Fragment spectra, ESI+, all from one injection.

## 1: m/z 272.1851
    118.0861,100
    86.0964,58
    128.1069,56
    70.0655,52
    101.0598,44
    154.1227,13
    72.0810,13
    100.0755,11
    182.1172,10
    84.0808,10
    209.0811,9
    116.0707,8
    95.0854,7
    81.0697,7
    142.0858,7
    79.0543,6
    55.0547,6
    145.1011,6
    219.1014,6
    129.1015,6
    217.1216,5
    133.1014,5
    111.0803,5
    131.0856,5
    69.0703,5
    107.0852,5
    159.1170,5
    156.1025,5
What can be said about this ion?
Likely formula C14H25NO4 ([M+H]+, ion C14H26NO4+). Likely class: Carboxylic acids and derivatives. It comes off at 136 s.

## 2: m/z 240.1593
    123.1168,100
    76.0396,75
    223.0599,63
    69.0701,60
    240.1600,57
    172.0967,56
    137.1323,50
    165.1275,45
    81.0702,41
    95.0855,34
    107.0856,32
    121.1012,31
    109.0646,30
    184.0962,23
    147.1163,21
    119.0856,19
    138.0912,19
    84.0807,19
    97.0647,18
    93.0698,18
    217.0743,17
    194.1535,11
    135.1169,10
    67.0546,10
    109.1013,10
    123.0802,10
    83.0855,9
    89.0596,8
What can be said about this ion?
Fragments: 172.0967 C8H14NO3+, 165.1275 C11H17O+, 137.1323 C10H17+, 123.1168 C9H15+, 76.0396 C2H6NO2+, 69.0701 C5H9+. Likely formula C13H21NO3 ([M+H]+, ion C13H22NO3+). Likely class: Carboxylic acids and derivatives. It comes off at 140 s.
Chance of each structure for C13H21NO3 [M+H]+: CC(C)=CCCC(C)=CCC(=O)NCC(=O)O (in silico), p=10% | C=C(C)C(CC=C(C)C)CC(=O)NCC(=O)O (in silico), p=4% | not listed, p=86%

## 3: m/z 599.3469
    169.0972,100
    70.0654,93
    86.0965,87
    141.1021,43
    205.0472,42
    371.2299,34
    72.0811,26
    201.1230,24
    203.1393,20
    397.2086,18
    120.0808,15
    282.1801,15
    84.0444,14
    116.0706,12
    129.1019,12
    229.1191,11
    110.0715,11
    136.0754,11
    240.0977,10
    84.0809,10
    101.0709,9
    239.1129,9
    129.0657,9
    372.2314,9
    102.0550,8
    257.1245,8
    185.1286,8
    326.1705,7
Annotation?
Fragments with one fitting formula: 120.0808 C8H10N+, 86.0965 C5H12N+, 84.0444 C4H6NO+, 72.0811 C4H10N+, 70.0654 C4H8N+. Often a marker: 120.0808 (phenylalanine immonium), 86.0965 (leucine or isoleucine immonium), 70.0654 (proline immonium); isomers are possible. It comes off at 147 s.

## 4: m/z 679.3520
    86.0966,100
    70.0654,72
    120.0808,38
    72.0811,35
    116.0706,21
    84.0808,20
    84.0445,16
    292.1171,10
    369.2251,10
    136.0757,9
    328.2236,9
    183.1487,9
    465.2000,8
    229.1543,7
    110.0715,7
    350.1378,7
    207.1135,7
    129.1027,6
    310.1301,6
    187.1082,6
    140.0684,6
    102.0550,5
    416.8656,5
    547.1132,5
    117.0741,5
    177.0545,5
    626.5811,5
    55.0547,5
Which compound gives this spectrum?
Fragments with one fitting formula: 120.0808 C8H10N+, 116.0706 C5H10NO2+, 86.0966 C5H12N+, 72.0811 C4H10N+, 70.0654 C4H8N+. Often a marker: 120.0808 (phenylalanine immonium), 86.0966 (leucine or isoleucine immonium), 70.0654 (proline immonium); isomers are possible. It comes off at 181 s.

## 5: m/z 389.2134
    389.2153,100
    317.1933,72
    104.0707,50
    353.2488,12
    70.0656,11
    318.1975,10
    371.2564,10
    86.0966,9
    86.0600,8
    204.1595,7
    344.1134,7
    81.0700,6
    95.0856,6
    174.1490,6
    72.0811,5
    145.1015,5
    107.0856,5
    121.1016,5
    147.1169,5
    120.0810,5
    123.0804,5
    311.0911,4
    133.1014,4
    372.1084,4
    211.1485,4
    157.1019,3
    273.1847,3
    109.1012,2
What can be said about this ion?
Fragments with one fitting formula: 104.0707 C4H10NO2+, 86.0966 C5H12N+, 86.0600 C4H8NO+, 81.0700 C6H9+, 70.0656 C4H8N+. It comes off at 182 s.

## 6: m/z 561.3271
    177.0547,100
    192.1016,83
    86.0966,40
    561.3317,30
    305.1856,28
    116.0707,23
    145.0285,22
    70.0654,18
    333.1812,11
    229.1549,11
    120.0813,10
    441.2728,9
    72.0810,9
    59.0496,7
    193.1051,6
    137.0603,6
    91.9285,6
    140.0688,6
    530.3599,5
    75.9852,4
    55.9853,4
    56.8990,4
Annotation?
Fragments with one fitting formula: 120.0813 C8H10N+, 116.0707 C5H10NO2+, 86.0966 C5H12N+, 72.0810 C4H10N+, 70.0654 C4H8N+. Often a marker: 86.0966 (leucine or isoleucine immonium), 70.0654 (proline immonium); isomers are possible. It comes off at 210 s.

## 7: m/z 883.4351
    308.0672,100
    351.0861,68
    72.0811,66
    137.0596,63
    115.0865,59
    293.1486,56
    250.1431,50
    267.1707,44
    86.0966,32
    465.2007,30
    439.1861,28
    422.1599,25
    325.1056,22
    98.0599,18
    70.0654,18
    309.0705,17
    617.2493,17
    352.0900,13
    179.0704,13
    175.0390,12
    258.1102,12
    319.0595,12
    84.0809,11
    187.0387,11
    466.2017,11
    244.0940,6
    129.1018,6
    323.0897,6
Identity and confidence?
Fragments with one fitting formula: 115.0865 C5H11N2O+, 86.0966 C5H12N+, 84.0809 C5H10N+, 72.0811 C4H10N+, 70.0654 C4H8N+. Often a marker: 86.0966 (leucine or isoleucine immonium), 70.0654 (proline immonium); isomers are possible. It comes off at 222 s.

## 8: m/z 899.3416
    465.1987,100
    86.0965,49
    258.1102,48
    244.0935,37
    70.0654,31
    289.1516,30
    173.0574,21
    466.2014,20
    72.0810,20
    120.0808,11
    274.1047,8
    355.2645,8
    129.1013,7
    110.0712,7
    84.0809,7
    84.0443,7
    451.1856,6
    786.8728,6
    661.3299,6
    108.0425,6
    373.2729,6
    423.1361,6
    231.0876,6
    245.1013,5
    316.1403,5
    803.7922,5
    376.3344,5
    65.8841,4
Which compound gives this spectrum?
Fragments with one fitting formula: 120.0808 C8H10N+, 86.0965 C5H12N+, 84.0809 C5H10N+, 72.0810 C4H10N+, 70.0654 C4H8N+. Often a marker: 86.0965 (leucine or isoleucine immonium), 70.0654 (proline immonium); isomers are possible. It comes off at 223 s.

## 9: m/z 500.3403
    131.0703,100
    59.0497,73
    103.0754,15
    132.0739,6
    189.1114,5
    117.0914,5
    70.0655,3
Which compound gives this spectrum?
Best ion formula, uncertain: C23H50NO10+. A better scan would help confirm this. It comes off at 224 s.

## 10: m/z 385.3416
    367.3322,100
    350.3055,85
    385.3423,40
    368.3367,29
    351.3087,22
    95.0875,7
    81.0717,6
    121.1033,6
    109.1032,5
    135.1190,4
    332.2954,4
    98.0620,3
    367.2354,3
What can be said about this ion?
Best ion formula, uncertain: C22H45N2O3+. Another ion of the same compound would help confirm this. It comes off at 251 s.

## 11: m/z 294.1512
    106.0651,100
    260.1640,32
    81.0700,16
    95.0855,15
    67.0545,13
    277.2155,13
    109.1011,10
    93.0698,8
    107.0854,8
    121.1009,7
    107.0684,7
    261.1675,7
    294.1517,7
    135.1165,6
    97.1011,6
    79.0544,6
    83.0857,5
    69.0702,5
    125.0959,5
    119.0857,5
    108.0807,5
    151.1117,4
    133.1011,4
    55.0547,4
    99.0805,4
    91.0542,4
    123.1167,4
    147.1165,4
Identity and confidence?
Fragments: 260.1640 C16H22NO2+, 106.0651 C7H8N+, 81.0700 C6H9+. Best ion formula, uncertain: C16H24NO2S+. It comes off at 296 s.

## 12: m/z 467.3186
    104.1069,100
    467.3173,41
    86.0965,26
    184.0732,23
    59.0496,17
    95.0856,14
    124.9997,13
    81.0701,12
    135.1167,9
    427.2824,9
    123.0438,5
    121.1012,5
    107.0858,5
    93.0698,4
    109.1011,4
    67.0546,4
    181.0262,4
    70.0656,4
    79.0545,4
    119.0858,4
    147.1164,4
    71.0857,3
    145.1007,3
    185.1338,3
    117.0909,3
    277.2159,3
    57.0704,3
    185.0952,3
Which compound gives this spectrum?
Fragments with one fitting formula: 104.1069 C5H14NO+, 95.0856 C7H11+, 86.0965 C5H12N+, 81.0701 C6H9+, 59.0496 C3H7O+. Often a marker: 104.1069 (choline); isomers are possible. It comes off at 307 s.

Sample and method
Sample origin: Mus musculus
Acquired on: Q Exactive
Strain: C57BL/6N
Method: C18 UHPLC, Q Exactive, positive mode
Material: feces
Dataset: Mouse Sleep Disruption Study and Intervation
Tags: Sleep Disruption
Repository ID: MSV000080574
